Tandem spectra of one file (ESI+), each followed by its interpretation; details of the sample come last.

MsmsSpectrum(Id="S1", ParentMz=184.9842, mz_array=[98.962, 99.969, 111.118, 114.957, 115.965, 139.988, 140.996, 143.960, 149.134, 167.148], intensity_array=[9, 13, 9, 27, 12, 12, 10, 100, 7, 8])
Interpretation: Reads as inorganic or metal-containing ion. Retention 18.5 min.

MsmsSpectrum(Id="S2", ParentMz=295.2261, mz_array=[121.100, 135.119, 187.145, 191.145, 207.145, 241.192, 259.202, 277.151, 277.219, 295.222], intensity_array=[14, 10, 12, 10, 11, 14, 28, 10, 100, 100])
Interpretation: Formula candidates: C18H31O3+ (score 0.93, explains 45%). The first would be C18H30O3 as [M+H]+. Assuming C18H31O3+: assigned ions: 277.219 C18H29O2+, 191.145 C13H19O+, 121.100 C9H13+. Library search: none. Retention 18.5 min.

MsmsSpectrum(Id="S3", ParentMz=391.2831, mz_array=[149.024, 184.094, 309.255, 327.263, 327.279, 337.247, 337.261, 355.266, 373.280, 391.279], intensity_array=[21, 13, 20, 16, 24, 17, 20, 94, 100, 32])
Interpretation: Likely formula C24H38O4 ([M+H]+, ion C24H39O4+). Retention 18.5 min.

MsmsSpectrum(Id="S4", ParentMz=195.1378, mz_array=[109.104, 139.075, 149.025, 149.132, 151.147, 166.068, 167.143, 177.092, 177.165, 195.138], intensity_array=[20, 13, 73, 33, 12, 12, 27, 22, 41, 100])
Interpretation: Ion formula C12H19O2+; adduct and structure open. This scan alone may not settle the call. Retention 18.5 min.

MsmsSpectrum(Id="S5", ParentMz=209.1897, mz_array=[95.088, 121.028, 125.092, 135.117, 151.149, 153.127, 163.035, 167.066, 191.179, 209.190], intensity_array=[3, 4, 3, 6, 4, 13, 6, 5, 7, 100], assignment=["", "", "", "C10H15+ (C4H10O lost)", "C11H19+ (C3H6O lost)", "C10H17O+ (C4H8 lost)", "", "", "C14H23+ (H2O lost)", "precursor"])
Interpretation: Likely formula C14H24O ([M+H]+, ion C14H25O+). Retention 18.5 min.

MsmsSpectrum(Id="S6", ParentMz=467.1690, mz_array=[245.078, 305.141, 317.103, 349.294, 409.161, 421.199, 431.230, 449.187, 449.219, 467.168], intensity_array=[100, 4, 6, 5, 4, 7, 6, 3, 4, 70], assignment=["C12H14NaO4+", "C17H21O5+ (C7H7NaO3 lost)", "C17H17O6+ (C7H11NaO2 lost)", "", "", "", "", "", "", "precursor"])
Interpretation: Ion formula probably C24H28NaO8+. This scan alone may not settle the call. Retention 18.5 min.

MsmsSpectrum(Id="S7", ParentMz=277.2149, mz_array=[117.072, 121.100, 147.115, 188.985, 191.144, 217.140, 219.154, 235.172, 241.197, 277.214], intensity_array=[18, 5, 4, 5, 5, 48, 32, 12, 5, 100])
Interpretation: Ion formula probably C18H29O2+. Another ion of the same compound would help confirm this. Retention 18.5 min.

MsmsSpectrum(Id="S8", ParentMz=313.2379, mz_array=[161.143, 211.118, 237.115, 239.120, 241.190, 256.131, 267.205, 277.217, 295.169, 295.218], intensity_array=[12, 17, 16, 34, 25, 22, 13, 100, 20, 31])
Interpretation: Ion formula probably C18H33O4+. Some main peaks are unassigned, so the spectrum may be mixed. Retention 18.5 min.

MsmsSpectrum(Id="S9", ParentMz=317.2481, mz_array=[189.133, 203.143, 248.057, 253.199, 255.209, 281.228, 299.159, 299.211, 299.235, 317.245], intensity_array=[7, 7, 8, 7, 7, 35, 18, 17, 77, 100], assignment=["", "C14H19O+ (C7H14O lost)", "", "", "C19H27+ (C2H6O2 lost)", "C21H29+ (2 H2O lost)", "", "", "C21H31O+ (H2O lost)", "precursor"])
Interpretation: Likely formula C21H32O2 ([M+H]+, ion C21H33O2+). Retention 18.5 min.
Chance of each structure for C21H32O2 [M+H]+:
5beta-pregnan-3,20-dione, CC(=O)C1CCC2C3CCC4CC(=O)CCC4(C)C3CCC12C 0.36
pregnenolone, CC(=O)C1CCC2C3CC=C4CC(O)CCC4(C)C3CCC12C 0.06
not listed 0.58

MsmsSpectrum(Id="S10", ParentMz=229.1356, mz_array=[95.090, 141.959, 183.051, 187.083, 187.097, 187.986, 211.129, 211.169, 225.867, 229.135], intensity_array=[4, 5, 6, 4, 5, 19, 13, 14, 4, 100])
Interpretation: No confident formula. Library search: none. Retention 18.6 min.

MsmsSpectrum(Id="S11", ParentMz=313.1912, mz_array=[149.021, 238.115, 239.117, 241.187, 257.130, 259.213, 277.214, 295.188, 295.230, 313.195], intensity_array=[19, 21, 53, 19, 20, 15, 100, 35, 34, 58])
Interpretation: Losses from the precursor: HCl to 277.214, C4H8 to 257.130. No confident formula. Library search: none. Retention 18.6 min.

MsmsSpectrum(Id="S12", ParentMz=350.2545, mz_array=[141.092, 199.125, 202.112, 261.021, 276.045, 304.228, 307.009, 309.043, 332.185, 333.226], intensity_array=[100, 12, 12, 11, 11, 11, 16, 13, 13, 56], assignment=["C8H13O2+", "", "", "", "", "", "", "", "", "C17H33O6+ (NH3 lost)"])
Interpretation: Likely formula C17H32O6 ([M+NH4]+, ion C17H36NO6+). This scan alone may not settle the call. Retention 18.6 min.

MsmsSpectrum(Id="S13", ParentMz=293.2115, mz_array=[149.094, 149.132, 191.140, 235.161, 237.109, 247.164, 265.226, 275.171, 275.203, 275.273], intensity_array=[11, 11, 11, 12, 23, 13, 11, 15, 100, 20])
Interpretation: Ion formula C18H29O3+; adduct and structure open. Retention 18.6 min.

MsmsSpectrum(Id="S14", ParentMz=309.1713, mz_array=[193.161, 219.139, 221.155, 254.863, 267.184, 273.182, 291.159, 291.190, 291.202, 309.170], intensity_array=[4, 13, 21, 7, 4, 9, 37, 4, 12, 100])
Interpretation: Losses from the precursor: H2O to 291.159. Formula candidates: C17H25O5+ (score 0.67, explains 40%). The first would be C17H24O5 as [M+H]+. Assuming C17H25O5+: assigned ions: 291.159 C17H23O4+, 221.155 C14H21O2+, 219.139 C14H19O2+. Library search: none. Retention 18.6 min.

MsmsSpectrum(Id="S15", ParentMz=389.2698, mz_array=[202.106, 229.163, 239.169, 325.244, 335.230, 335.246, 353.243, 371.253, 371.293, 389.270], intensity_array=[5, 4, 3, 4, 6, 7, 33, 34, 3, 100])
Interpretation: Ion formula C24H37O4+; adduct and structure open. This scan alone may not settle the call. Retention 18.6 min.

MsmsSpectrum(Id="S16", ParentMz=424.3276, mz_array=[57.038, 99.082, 99.089, 123.118, 157.123, 175.132, 215.164, 360.213, 383.058, 407.304], intensity_array=[8, 11, 4, 4, 67, 14, 12, 8, 10, 100], assignment=["", "C6H11O+", "", "C9H15+", "C9H17O2+", "C9H19O3+", "C12H23O3+", "", "", "C21H43O7+ (NH3 lost)"])
Interpretation: [M+NH4]+ of C21H42O7; a weak lead is C=CCOCC(C)OCC(C)OCC(C)OCC(C)OCC(C)OCC(C)O or something close to it. Likely class: Organooxygen compounds. Retention 18.6 min.
Chance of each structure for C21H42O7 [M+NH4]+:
C=CCOCC(C)OCC(C)OCC(C)OCC(C)OCC(C)OCC(C)O 0.39
not listed 0.61

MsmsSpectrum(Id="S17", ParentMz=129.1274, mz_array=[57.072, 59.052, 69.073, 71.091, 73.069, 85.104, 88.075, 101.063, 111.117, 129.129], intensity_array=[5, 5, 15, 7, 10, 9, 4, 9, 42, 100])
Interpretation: Losses from the precursor: H2O to 111.117. Small ions: 111.117 C8H15+. No confident formula. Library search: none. Retention 18.6 min.

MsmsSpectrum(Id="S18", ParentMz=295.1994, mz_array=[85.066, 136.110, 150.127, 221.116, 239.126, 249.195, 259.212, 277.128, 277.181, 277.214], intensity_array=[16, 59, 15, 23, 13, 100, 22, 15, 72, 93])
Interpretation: Losses from the precursor: CH2O2 to 249.195. Small ions: 85.066 C5H9O+. No confident formula. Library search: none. Retention 18.6 min.

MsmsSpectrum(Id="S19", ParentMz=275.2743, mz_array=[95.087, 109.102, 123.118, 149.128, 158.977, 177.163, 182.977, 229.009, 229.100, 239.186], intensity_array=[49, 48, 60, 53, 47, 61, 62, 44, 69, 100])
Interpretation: Ion formula C20H35+; adduct and structure open. This scan alone may not settle the call. Retention 18.6 min.

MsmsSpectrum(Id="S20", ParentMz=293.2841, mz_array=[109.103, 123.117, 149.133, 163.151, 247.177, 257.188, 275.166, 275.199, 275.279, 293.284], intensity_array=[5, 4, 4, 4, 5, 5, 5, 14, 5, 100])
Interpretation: Ion formula C20H37O+; adduct and structure open. This scan alone may not settle the call. Retention 18.7 min.

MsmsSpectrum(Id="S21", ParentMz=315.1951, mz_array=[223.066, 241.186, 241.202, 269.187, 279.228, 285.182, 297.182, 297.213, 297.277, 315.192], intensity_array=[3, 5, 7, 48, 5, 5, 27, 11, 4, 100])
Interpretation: Ion formula probably C20H27O3+. Retention 18.7 min.

MsmsSpectrum(Id="S22", ParentMz=353.2078, mz_array=[138.054, 194.117, 197.102, 222.115, 279.035, 300.236, 307.205, 317.212, 335.223, 335.249], intensity_array=[24, 100, 4, 5, 4, 4, 65, 4, 10, 8], assignment=["C7H8NO2+", "C11H16NO2+ (C7H13NO3 lost)", "", "", "", "", "C17H27N2O3+ (CH2O2 lost)", "", "", ""])
Interpretation: Ion formula probably C18H29N2O5+. Retention 18.7 min.

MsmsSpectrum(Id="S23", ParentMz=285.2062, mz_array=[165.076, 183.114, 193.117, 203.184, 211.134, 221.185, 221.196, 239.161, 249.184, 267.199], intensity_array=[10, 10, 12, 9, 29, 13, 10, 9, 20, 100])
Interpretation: Likely formula C16H28O4 ([M+H]+, ion C16H29O4+). Retention 18.7 min.

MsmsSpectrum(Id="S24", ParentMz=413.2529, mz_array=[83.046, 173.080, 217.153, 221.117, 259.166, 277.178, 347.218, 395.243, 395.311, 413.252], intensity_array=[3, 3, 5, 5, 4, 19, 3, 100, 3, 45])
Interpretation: Losses from the precursor: H2O to 395.243. Formula candidates: C23H33N4O3+ (score 0.17, explains 82%). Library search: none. Retention 18.7 min.

MsmsSpectrum(Id="S25", ParentMz=398.2172, mz_array=[137.093, 145.050, 158.050, 195.138, 218.074, 219.140, 241.060, 351.145, 357.261, 381.195], intensity_array=[5, 9, 10, 21, 7, 6, 6, 14, 7, 100], assignment=["", "C6H9O4+", "", "C12H19O2+", "", "C14H19O2+ (C6H13NO5 lost)", "", "", "", "C20H29O7+ (NH3 lost)"])
Interpretation: Ion formula probably C20H32NO7+. Retention 18.7 min.

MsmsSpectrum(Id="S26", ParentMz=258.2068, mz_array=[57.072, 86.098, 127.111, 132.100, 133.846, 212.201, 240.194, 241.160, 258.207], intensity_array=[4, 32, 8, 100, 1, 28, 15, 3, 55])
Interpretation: Ion formula probably C14H28NO3+. This scan alone may not settle the call. Retention 18.7 min.

MsmsSpectrum(Id="S27", ParentMz=347.2336, mz_array=[141.097, 188.144, 189.125, 189.138, 234.148, 301.132, 329.166, 329.186, 329.240, 347.229], intensity_array=[3, 8, 7, 4, 100, 3, 5, 3, 3, 31], assignment=["", "C13H18N+ (C7H13NO3 lost)", "C8H17N2O3+ (C12H14 lost)", "", "C14H20NO2+ (C6H11NO lost)", "", "", "", "", "precursor"])
Interpretation: Ion formula probably C20H31N2O3+. Retention 18.7 min.

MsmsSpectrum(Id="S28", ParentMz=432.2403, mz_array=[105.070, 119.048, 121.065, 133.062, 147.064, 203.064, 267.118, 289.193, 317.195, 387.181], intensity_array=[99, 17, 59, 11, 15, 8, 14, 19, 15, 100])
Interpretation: Losses from the precursor: C2H7N to 387.181. Small ions: 105.070 C8H9+. No confident formula. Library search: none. Retention 18.8 min.

MsmsSpectrum(Id="S29", ParentMz=790.3796, mz_array=[105.070, 121.065, 147.066, 267.123, 281.103, 369.170, 387.182, 403.174, 404.175, 410.178], intensity_array=[62, 27, 15, 40, 6, 8, 100, 19, 12, 14], assignment=["C8H9+", "C8H9O+", "C6H11O4+", "C14H19O5+", "C14H17O6+", "C22H25O5+", "C22H27O6+", "C22H27O7+", "", ""])
Interpretation: Likely formula C22H26O6 ([2M+NH4]+, ion C44H56NO12+). Another ion of the same compound would help confirm this. Retention 18.8 min.

MsmsSpectrum(Id="S30", ParentMz=241.1439, mz_array=[87.081, 121.063, 153.128, 155.071, 158.990, 181.123, 199.063, 214.178, 223.091, 223.174], intensity_array=[19, 11, 8, 25, 8, 100, 6, 13, 9, 10], assignment=["C5H11O+ (C8H10O3 lost)", "", "C10H17O+ (C3H4O3 lost)", "C8H11O3+ (C5H10O lost)", "", "C11H17O2+ (C2H4O2 lost)", "", "", "", ""])
Interpretation: Ion formula probably C13H21O4+. This scan alone may not settle the call. Retention 18.8 min.

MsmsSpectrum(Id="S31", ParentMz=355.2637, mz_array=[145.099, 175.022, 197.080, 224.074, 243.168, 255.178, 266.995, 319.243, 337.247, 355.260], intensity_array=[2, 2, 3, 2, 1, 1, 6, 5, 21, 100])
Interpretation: Ion formula probably C24H35O2+. Retention 18.8 min.

MsmsSpectrum(Id="S32", ParentMz=267.1227, mz_array=[69.035, 93.072, 111.045, 121.065, 129.054, 147.064, 219.143, 247.174, 249.185, 267.119], intensity_array=[16, 14, 17, 100, 33, 37, 19, 15, 35, 38], assignment=["C4H5O+ (C10H14O4 lost)", "", "C6H7O2+ (C8H12O3 lost)", "C8H9O+ (C6H10O4 lost)", "C6H9O3+ (C8H10O2 lost)", "C6H11O4+ (C8H8O lost)", "", "", "", ""])
Interpretation: Likely formula C14H18O5 ([M+H]+, ion C14H19O5+). This scan alone may not settle the call. Retention 18.8 min.

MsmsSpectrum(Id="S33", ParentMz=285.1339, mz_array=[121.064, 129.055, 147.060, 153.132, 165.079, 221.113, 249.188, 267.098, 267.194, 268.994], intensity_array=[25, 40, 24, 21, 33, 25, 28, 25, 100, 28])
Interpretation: No confident formula. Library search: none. Retention 18.8 min.

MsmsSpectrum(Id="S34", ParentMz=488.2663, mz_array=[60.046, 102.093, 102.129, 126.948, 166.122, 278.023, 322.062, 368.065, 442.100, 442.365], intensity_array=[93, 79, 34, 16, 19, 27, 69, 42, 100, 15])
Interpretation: Small ions: 102.129 C6H16N+, 102.093 C5H12NO+, 60.046 C2H6NO+. No confident formula. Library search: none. Retention 18.8 min.

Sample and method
Source: Aspergillus sydowii
Mass spectrometer: TripleTOF 5600
Strain: EXF-12860
Treatment: 1 M NaCl (optimal)
Time: 4 days
Method: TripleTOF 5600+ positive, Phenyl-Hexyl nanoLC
Material: culture supernatant
Dataset: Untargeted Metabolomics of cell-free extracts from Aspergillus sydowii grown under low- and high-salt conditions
